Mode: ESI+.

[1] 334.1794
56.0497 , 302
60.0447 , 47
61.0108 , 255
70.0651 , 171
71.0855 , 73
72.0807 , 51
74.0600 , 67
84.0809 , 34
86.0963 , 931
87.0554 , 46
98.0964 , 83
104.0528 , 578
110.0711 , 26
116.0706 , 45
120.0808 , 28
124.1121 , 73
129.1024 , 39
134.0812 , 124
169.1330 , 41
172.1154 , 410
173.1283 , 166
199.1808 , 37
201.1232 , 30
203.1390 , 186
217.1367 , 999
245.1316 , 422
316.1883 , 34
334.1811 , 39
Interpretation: Fragments: 245.1316 C11H21N2O2S+, 217.1367 C10H21N2OS+, 172.1154 C9H18NS+, 104.0528 C4H10NS+, 86.0963 C5H12N+, 56.0497 C3H6N+. [M+H]+ of C14H27N3O4S; a weak lead is Met-Leu-Ala, CSCCC(N)C(=O)NC(CC(C)C)C(=O)NC(C)C(=O)O or something close to it. Eluted at 208 s.
Ranked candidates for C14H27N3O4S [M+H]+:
  Met-Leu-Ala, CSCCC(N)C(=O)NC(CC(C)C)C(=O)NC(C)C(=O)O 13%
  Met-Ile-Ala, CCC(C)C(NC(=O)C(N)CCSC)C(=O)NC(C)C(=O)O 9%
  something else 78%

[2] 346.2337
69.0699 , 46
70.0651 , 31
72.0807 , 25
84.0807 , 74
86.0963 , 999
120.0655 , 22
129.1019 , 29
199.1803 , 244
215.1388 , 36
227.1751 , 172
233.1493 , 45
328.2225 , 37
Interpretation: Fragments: 233.1493 C10H21N2O4+, 227.1751 C12H23N2O2+, 199.1803 C11H23N2O+, 86.0963 C5H12N+, 84.0807 C5H10N+, 69.0699 C5H9+. [M+H]+ of C16H31N3O5; a weak lead is Leu-Leu-Thr, CC(C)CC(N)C(=O)NC(CC(C)C)C(=O)NC(C(=O)O)C(C)O or something close to it. Class: Polypeptides. Eluted at 208 s.

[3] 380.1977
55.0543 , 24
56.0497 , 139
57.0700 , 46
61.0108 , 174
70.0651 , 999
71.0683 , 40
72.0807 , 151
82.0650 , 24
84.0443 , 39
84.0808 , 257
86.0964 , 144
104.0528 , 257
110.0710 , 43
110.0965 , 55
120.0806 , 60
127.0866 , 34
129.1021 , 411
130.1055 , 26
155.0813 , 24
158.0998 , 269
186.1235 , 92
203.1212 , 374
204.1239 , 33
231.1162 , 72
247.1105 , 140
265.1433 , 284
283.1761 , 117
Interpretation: By mass alone: 129.1021 C6H13N2O+, 86.0964 C5H12N+, 84.0808 C5H10N+, 72.0807 C4H10N+, 70.0651 C4H8N+. Often a marker: 84.0808 (lysine or pipecolate immonium), 70.0651 (proline immonium); isomers are possible. Eluted at 208 s.

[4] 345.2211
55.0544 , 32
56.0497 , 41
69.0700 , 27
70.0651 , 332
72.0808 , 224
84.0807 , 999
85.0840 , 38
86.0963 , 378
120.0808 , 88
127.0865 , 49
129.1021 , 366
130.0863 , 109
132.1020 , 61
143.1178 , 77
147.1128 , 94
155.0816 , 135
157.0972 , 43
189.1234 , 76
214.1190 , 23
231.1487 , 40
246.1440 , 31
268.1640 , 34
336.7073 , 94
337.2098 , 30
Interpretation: By mass alone: 129.1021 C6H13N2O+, 86.0963 C5H12N+, 84.0807 C5H10N+, 72.0808 C4H10N+, 70.0651 C4H8N+. Often a marker: 86.0963 (leucine or isoleucine immonium), 84.0807 (lysine or pipecolate immonium), 70.0651 (proline immonium); isomers are possible. Eluted at 209 s.

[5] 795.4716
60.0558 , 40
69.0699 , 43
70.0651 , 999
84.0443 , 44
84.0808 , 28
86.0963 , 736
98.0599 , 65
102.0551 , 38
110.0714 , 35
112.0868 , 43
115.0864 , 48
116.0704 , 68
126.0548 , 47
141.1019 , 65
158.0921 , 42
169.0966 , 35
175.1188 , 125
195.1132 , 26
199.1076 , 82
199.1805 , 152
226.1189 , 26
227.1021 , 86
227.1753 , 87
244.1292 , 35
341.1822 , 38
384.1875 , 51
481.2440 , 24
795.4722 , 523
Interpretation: Best ion formula, uncertain: C36H63N10O10+. A better scan would help confirm this. Eluted at 210 s.

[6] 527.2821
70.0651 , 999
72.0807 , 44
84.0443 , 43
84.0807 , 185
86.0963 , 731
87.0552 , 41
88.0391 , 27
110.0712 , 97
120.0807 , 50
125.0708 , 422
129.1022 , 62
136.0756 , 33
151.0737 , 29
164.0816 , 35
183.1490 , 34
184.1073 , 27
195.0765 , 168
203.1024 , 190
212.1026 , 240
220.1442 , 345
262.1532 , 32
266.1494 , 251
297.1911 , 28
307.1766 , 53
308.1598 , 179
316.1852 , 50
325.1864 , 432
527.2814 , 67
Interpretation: Best ion formula, uncertain: C23H39N6O8+. Eluted at 210 s.

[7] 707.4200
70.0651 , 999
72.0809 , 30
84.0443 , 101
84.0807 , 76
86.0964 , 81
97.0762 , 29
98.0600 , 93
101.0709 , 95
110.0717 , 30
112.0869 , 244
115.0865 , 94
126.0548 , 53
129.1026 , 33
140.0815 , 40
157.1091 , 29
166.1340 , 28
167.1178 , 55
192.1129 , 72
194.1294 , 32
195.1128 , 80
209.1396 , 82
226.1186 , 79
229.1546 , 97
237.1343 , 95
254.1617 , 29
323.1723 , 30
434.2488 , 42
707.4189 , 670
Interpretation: Best ion formula, uncertain: C32H55N10O8+. Another ion of the same compound would help confirm this. Eluted at 211 s.

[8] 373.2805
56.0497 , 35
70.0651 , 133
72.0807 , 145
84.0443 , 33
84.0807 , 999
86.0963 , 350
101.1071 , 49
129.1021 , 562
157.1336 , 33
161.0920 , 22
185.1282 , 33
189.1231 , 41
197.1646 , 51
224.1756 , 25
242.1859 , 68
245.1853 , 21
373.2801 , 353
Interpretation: Fragments: 242.1859 C12H24N3O2+, 129.1021 C6H13N2O+, 86.0963 C5H12N+, 84.0807 C5H10N+, 72.0807 C4H10N+, 70.0651 C4H8N+. [M+H]+ of C18H36N4O4; a weak lead is Leu-Lys-Leu, CC(C)CC(N)C(=O)NC(CCCCN)C(=O)NC(CC(C)C)C(=O)O or something close to it. Class: Polypeptides. Eluted at 212 s.

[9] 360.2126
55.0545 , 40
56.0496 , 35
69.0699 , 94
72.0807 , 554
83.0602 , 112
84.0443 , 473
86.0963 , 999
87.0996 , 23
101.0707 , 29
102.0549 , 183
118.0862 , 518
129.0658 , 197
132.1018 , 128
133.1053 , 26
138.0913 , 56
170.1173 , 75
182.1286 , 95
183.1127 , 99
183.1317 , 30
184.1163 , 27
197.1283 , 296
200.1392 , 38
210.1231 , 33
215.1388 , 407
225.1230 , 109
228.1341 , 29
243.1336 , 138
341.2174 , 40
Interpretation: Main product ions: 86.0963 C5H12N+, 72.0807 C4H10N+. [M+H]+ of C16H29N3O6; a weak lead is Glu-Ile-Val, CCC(C)C(NC(=O)C(N)CCC(=O)O)C(=O)NC(C(=O)O)C(C)C or something close to it. Class: Polypeptides. Eluted at 212 s.
Ranked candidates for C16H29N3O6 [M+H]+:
  Glu-Ile-Val, CCC(C)C(NC(=O)C(N)CCC(=O)O)C(=O)NC(C(=O)O)C(C)C 34%
  Glu-Leu-Val, CC(C)CC(NC(=O)C(N)CCC(=O)O)C(=O)NC(C(=O)O)C(C)C 9%
  something else 57%

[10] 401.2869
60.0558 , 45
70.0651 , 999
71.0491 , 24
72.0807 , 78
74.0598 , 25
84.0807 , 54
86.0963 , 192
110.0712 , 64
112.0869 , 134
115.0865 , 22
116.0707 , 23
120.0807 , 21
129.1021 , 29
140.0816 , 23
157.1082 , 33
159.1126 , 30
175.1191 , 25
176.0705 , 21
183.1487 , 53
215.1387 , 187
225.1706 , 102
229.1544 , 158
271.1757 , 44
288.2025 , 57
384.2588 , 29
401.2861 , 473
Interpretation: Fragment formulas: 215.1387 C10H19N2O3+, 86.0963 C5H12N+, 70.0651 C4H8N+. C18H37N6O4+; most likely C18H36N6O4 as [M+H]+. No structure assigned. Class: Polypeptides. Eluted at 213 s.
Ranked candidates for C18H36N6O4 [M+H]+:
  Arg-Ile-Ile, CCC(C)C(NC(=O)C(NC(=O)C(N)CCCN=C(N)N)C(C)CC)C(=O)O 8%
  Arg-Ile-Leu, CCC(C)C(NC(=O)C(N)CCCN=C(N)N)C(=O)NC(CC(C)C)C(=O)O 4%
  Arg-Leu-Ile, CCC(C)C(NC(=O)C(CC(C)C)NC(=O)C(N)CCCN=C(N)N)C(=O)O 4%
  something else 84%

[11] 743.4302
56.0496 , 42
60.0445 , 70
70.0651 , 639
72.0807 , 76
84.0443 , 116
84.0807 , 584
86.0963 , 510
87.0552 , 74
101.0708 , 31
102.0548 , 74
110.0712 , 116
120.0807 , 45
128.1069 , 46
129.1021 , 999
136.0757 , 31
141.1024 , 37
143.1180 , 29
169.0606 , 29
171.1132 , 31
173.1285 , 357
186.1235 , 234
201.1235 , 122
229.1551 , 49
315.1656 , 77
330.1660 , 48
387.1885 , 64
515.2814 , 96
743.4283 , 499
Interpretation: By mass alone: 173.1285 C8H17N2O2+, 129.1021 C6H13N2O+, 86.0963 C5H12N+, 84.0807 C5H10N+, 70.0651 C4H8N+. Often a marker: 86.0963 (leucine or isoleucine immonium), 84.0807 (lysine or pipecolate immonium), 70.0651 (proline immonium); isomers are possible. Eluted at 214 s.

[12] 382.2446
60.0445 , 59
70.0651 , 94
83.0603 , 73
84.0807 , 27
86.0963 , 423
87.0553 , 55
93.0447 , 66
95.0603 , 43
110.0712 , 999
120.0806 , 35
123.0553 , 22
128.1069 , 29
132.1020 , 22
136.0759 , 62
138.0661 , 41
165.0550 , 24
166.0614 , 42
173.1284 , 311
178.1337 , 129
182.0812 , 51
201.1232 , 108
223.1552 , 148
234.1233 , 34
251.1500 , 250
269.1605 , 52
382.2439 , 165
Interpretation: Fragment formulas: 173.1284 C8H17N2O2+, 110.0712 C5H8N3+, 86.0963 C5H12N+. [M+H]+ of C18H31N5O4; a weak lead is CCC(C)C(NC(=O)C(NC(=O)C(N)Cc1cnc[nH]1)C(C)CC)C(=O)O or something close to it. Class: Polypeptides. Eluted at 215 s.
Ranked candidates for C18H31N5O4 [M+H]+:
  CCC(C)C(NC(=O)C(NC(=O)C(N)Cc1cnc[nH]1)C(C)CC)C(=O)O 6%
  CC(C)CC(NC(=O)C(CC(C)C)NC(=O)C(N)Cc1cnc[nH]1)C(=O)O 5%
  CCC(C)C(NC(=O)C(CC(C)C)NC(=O)C(N)Cc1cnc[nH]1)C(=O)O 4%
  CCC(C)C(NC(=O)C(N)Cc1cnc[nH]1)C(=O)NC(CC(C)C)C(=O)O 4%
  something else 81%

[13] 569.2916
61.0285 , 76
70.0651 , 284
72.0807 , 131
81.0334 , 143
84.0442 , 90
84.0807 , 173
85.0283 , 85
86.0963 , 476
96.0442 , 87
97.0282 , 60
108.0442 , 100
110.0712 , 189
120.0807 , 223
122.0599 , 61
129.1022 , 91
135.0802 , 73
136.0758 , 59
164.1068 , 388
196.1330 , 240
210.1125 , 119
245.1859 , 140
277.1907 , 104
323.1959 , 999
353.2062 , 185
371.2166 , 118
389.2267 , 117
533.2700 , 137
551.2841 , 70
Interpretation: Losses from the precursor: 2 H2O to 533.2700, C12H20O10 to 245.1859. By mass alone: 164.1068 C10H14NO+, 120.0807 C8H10N+, 110.0712 C5H8N3+, 86.0963 C5H12N+, 70.0651 C4H8N+. Often a marker: 120.0807 (phenylalanine immonium), 110.0712 (histidine immonium), 86.0963 (leucine or isoleucine immonium); isomers are possible. Ranked ion formulas (unconfirmed): C25H41N6O9+ (score 0.15, explains 100%). Eluted at 216 s.

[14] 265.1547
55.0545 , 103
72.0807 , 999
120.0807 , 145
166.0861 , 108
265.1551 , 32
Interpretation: Fragment formulas: 120.0807 C8H10N+, 72.0807 C4H10N+. [M+H]+ of C14H20N2O3; probably Valylphenylalanine, CC(C)C(N)C(=O)NC(Cc1ccccc1)C(=O)O or a near isomer. Class: Carboxylic acids and derivatives. Eluted at 216 s.
Ranked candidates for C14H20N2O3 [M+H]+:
  Valylphenylalanine, CC(C)C(N)C(=O)NC(Cc1ccccc1)C(=O)O 77%
  something else 23%

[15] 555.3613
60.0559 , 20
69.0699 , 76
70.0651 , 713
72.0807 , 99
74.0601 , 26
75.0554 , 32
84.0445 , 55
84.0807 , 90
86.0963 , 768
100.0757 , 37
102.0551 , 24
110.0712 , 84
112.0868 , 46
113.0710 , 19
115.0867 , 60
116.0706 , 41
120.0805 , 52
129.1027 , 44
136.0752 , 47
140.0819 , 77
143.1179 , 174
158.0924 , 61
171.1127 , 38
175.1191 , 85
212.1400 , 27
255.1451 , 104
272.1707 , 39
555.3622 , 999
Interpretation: Peaks explained: 143.1179 C7H15N2O+, 86.0963 C5H12N+, 70.0651 C4H8N+. Best ion formula, uncertain: C25H47N8O6+. Eluted at 217 s.

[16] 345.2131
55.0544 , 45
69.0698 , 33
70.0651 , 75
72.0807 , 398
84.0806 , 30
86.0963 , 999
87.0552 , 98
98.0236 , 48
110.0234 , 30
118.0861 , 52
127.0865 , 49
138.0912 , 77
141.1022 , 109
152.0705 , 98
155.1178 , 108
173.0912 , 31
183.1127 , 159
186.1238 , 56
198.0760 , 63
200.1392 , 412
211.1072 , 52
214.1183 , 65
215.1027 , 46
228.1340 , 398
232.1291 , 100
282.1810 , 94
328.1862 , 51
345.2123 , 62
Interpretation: Fragments: 228.1340 C10H18N3O3+, 200.1392 C9H18N3O2+, 183.1127 C9H15N2O2+, 141.1022 C7H13N2O+, 86.0963 C5H12N+, 72.0807 C4H10N+. [M+H]+ of C15H28N4O5; a weak lead is Ile-Asn-Val, CCC(C)C(N)C(=O)NC(CC(N)=O)C(=O)NC(C(=O)O)C(C)C or something close to it. Class: Polypeptides. Eluted at 217 s.
Ranked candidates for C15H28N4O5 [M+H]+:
  Ile-Asn-Val, CCC(C)C(N)C(=O)NC(CC(N)=O)C(=O)NC(C(=O)O)C(C)C 38%
  Leu-Asn-Val, CC(C)CC(N)C(=O)NC(CC(N)=O)C(=O)NC(C(=O)O)C(C)C 7%
  something else 55%

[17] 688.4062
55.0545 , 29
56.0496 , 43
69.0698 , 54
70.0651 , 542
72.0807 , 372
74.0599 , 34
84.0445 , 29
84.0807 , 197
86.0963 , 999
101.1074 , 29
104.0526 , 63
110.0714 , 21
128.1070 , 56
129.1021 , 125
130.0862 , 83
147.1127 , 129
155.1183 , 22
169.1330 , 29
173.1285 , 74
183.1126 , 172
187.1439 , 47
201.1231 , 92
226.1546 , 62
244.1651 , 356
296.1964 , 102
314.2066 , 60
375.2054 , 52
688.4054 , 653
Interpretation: Peaks explained: 244.1651 C11H22N3O3+, 86.0963 C5H12N+, 72.0807 C4H10N+, 70.0651 C4H8N+. Best ion formula, uncertain: C31H58N7O8S+. Eluted at 218 s.
Ranked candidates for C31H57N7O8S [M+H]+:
  CCC(C)C(NC(=O)C(NC(=O)C(N)C(C)C)C(C)O)C(=O)NC(CCSC)C(=O)N1CCCC1C(=O)NC(CCCCN)C(=O)O 21%
  something else 79%

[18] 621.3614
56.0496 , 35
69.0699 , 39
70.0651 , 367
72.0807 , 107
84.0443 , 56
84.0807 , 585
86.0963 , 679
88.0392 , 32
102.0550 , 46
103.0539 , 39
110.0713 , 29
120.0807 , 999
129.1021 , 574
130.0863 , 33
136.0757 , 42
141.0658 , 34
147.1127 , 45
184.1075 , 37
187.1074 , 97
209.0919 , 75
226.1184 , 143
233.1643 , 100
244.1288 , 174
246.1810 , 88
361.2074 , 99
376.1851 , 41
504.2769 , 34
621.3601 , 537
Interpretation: Fragment formulas: 129.1021 C6H13N2O+, 120.0807 C8H10N+, 86.0963 C5H12N+, 84.0807 C5H10N+. C30H49N6O8+; most likely C30H48N6O8 as [M+H]+. No structure assigned. Eluted at 219 s.

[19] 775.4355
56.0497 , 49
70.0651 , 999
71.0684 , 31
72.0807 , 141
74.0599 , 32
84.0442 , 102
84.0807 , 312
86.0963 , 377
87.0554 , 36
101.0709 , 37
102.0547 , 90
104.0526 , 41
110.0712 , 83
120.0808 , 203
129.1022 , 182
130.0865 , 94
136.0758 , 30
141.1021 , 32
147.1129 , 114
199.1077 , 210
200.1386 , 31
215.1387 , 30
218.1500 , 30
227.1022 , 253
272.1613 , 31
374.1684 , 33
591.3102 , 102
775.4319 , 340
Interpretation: Fragment formulas: 227.1022 C10H15N2O4+, 199.1077 C9H15N2O3+, 120.0808 C8H10N+, 86.0963 C5H12N+, 84.0807 C5H10N+, 70.0651 C4H8N+. Best ion formula, uncertain: C37H59N8O10+. Eluted at 219 s.

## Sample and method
Organism: Mus musculus
Instrument: Q Exactive
Study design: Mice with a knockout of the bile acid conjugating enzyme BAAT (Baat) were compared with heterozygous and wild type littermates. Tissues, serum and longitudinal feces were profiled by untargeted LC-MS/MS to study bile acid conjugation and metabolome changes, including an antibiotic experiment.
Genotype: Baat knockout
Extract: 70% methanol
Material: cecum
Title: BAAT knockout mouse metabolome
Accession: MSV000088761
